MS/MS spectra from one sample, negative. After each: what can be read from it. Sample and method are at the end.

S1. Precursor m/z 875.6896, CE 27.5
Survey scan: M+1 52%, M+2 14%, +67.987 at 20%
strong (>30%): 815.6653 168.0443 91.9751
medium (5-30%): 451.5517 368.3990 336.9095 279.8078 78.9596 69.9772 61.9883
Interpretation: Best ion formula, uncertain: C48H96N2O9P-. A better scan would help confirm this. Observed at 13.8 min.
Peaks:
815.6653: C46H92N2O7P- (C2H4O2 lost)
168.0443: C4H11NO4P-
78.9596: O3P-

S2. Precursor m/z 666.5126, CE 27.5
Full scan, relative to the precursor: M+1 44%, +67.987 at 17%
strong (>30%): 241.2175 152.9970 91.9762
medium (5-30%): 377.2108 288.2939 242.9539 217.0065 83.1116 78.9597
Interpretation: Tentative formulas, best first: C35H73NO8P- (score 0.26, explains 77%). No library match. Observed at 13.9 min.

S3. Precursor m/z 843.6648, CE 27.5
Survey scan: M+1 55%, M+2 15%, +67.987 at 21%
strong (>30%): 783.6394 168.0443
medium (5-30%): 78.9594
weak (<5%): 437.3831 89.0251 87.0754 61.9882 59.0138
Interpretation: Probably SM 41:2;O2, C46H91N2O6P, as [M+HCOO]-. Observed at 13.9 min.
Peaks:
783.6394: C45H88N2O6P- (C2H4O2 lost)
168.0443: C4H11NO4P-
89.0251: C3H5O3-
78.9594: O3P-

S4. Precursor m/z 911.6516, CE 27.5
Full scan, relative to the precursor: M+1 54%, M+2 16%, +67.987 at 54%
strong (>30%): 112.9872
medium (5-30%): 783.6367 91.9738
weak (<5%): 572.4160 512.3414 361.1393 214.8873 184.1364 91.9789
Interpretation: Best ion formula, uncertain: C48H93N2NaO10P-. This ion alone may not settle the call. Observed at 13.9 min.

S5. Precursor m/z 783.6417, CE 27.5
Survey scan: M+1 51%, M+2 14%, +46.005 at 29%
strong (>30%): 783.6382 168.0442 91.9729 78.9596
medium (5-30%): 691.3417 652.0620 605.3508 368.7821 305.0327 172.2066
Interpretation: Best ion formula, uncertain: C45H88N2O6P-. This ion alone may not settle the call. Observed at 13.9 min.
Peaks:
783.6382: C45H88N2O6P- (precursor)
172.2066: C11H26N-
168.0442: C4H11NO4P-
78.9596: O3P-

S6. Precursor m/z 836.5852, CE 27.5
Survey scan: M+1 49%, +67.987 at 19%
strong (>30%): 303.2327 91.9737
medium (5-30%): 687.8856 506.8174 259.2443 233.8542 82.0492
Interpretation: C47H83NO9P-; most likely C46H82NO7P as [M+HCOO]-. No structure assigned. Class: Glycerophospholipids. A better scan would help confirm this. Observed at 13.9 min.
Peaks:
303.2327: C20H31O2-
259.2443: C19H31-

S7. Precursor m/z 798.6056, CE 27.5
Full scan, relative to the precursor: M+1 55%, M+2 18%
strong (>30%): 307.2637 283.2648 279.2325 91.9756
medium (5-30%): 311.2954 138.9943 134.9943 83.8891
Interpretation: C45H85NO8P-; most likely C45H86NO8P as [M-H]-. No structure assigned. A better scan would help confirm this. Observed at 13.9 min.
Peaks:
311.2954: C20H39O2-
307.2637: C20H35O2-
283.2648: C18H35O2-
279.2325: C18H31O2-
Possible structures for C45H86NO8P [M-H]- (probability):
CCCCCC=CCC=CCCCCCCCCCC(=O)OCC(COP(=O)(O)OCCN(C)C)OC(=O)CCCCCCCCCCCCCCCCC: 0.24
CCCCCC=CCC=CCCCCCCCCCC(=O)OC(COC(=O)CCCCCCCCCCCCCCCCC)COP(=O)(O)OCCN(C)C: 0.18
something else: 0.58

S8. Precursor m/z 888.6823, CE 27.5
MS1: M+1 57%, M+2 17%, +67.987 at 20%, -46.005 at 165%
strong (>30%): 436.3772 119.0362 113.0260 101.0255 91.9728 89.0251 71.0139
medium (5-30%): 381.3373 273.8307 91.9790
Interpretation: Best ion formula, uncertain: C49H94NO12-. A better scan would help confirm this. Observed at 14.0 min.
Peaks:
436.3772: C27H50NO3-
381.3373: C24H45O3-
119.0362: C4H7O4-
113.0260: C5H5O3-
101.0255: C4H5O3-
89.0251: C3H5O3-
71.0139: C3H3O2-

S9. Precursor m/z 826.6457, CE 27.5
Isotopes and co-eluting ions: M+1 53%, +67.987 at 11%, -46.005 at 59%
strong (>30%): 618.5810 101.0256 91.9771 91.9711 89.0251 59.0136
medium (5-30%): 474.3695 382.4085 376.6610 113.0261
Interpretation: Fragments with one fitting formula: 113.0261 C5H5O3-, 59.0136 C2H3O2-. Possible markers: 113.0261 (hexuronic acid or hexose fragment). No confident formula. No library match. Observed at 14.0 min.

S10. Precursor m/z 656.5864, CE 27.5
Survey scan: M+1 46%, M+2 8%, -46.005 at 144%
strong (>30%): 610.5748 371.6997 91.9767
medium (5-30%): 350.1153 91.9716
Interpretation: Best ion formula, uncertain: C39H78NO6-. Observed at 14.0 min.
Peaks:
610.5748: C38H76NO4- (CH2O2 lost)

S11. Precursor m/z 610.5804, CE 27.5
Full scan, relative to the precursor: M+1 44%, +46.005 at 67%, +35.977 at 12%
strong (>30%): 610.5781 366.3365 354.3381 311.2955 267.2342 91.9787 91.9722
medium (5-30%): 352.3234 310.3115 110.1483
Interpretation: Best ion formula, uncertain: C38H76NO4-. This ion alone may not settle the call. Observed at 14.0 min.
Peaks:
610.5781: C38H76NO4- (precursor)
366.3365: C23H44NO2-
354.3381: C22H44NO2-
352.3234: C22H42NO2-
311.2955: C20H39O2-
310.3115: C20H40NO-
267.2342: C17H31O2-

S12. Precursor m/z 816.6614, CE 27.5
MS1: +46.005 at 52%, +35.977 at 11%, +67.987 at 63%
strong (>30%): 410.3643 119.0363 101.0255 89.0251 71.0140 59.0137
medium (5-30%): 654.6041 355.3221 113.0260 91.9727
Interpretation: Tentatively the lipid HexCer 40:0;O4 (C46H91NO10, [M-H]-). Observed at 14.2 min.
Peaks:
654.6041: C40H80NO5-
410.3643: C25H48NO3-
355.3221: C22H43O3-
119.0363: C4H7O4-
113.0260: C5H5O3-
101.0255: C4H5O3-
89.0251: C3H5O3-
71.0140: C3H3O2-
59.0137: C2H3O2-

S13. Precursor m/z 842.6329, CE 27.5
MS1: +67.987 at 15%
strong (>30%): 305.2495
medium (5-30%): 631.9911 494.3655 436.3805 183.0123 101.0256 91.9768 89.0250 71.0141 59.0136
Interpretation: Fragments with one fitting formula: 89.0250 C3H5O3-, 71.0141 C3H3O2-, 59.0136 C2H3O2-. Possible markers: 89.0250 (lactate). No confident formula. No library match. Observed at 14.2 min.

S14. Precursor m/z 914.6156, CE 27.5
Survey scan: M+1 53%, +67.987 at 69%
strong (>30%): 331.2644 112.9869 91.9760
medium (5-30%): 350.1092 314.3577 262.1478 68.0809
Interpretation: Best ion formula, uncertain: C47H90NNaO12P-. This ion alone may not settle the call. Observed at 14.2 min.

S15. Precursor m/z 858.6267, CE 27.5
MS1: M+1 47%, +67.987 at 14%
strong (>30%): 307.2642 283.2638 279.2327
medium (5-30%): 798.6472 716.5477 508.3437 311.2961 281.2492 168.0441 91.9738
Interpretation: Probably PC 38:2, C46H88NO8P, as [M+HCOO]-. Observed at 14.3 min.
Peaks:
716.5477: C36H79NO10P-
508.3437: C25H51NO7P-
311.2961: C20H39O2-
307.2642: C20H35O2-
283.2638: C18H35O2-
281.2492: C18H33O2-
279.2327: C18H31O2-
168.0441: C4H11NO4P-

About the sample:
Sample origin: Mus musculus
Instrument: Thermo Q Exactive Orbitrap
Medium: linoleic acid-enriched diet
Material: blood plasma
Treatment: vehicle
Sample metadata: sample source: Plasma; chromatography: Reversed phase; Thermo Acclaim C30 (150 x 2.1mm,3um)
Data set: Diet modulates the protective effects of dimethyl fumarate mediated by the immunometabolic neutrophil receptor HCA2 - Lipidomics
